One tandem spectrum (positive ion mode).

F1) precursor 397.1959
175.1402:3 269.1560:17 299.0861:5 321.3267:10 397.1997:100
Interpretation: Ion formula probably C22H30NaO5+. This ion alone may not settle the call. Retention 345 s.

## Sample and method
Organism: Rosmarinus officinalis
Instrument: Maxis II qTOF
Setting: plant zone 4
Method: Maxis II qTOF
Material: flower
Project: Rosmarinus officinalis - Rosemary plant - 3D molecular cartography
